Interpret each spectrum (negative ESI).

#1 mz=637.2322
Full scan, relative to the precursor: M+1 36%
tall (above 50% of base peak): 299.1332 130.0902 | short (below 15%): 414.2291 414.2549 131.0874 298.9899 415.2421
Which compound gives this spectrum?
Ranked ion formulas (unconfirmed): C38H35F2N2O3S- (95% of fragment height). It comes off at 4.4 min.

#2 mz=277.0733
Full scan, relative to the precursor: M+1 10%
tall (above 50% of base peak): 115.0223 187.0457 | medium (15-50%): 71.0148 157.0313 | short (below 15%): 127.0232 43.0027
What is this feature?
Precursor loses C6H10O5 to 115.0223. Small ions: 71.0148 C3H3O2-. It comes off at 4.4 min.

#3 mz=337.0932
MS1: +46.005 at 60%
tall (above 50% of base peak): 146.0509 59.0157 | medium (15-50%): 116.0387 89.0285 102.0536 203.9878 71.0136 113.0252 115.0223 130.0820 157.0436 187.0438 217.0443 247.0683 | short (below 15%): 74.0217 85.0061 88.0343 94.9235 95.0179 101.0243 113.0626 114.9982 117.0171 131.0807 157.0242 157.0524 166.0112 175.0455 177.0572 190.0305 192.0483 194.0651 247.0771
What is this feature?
Small ions: 131.0807 C5H11N2O2-, 113.0252 C5H5O3-, 101.0243 C4H5O3-, 71.0136 C3H3O2-. Often a marker: 113.0252 (hexuronic acid or hexose fragment); isomers are possible. It comes off at 4.4 min.

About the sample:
Species: Homo sapiens
Mass spectrometer: ABI Sciex 6600 TripleTOF
Preparation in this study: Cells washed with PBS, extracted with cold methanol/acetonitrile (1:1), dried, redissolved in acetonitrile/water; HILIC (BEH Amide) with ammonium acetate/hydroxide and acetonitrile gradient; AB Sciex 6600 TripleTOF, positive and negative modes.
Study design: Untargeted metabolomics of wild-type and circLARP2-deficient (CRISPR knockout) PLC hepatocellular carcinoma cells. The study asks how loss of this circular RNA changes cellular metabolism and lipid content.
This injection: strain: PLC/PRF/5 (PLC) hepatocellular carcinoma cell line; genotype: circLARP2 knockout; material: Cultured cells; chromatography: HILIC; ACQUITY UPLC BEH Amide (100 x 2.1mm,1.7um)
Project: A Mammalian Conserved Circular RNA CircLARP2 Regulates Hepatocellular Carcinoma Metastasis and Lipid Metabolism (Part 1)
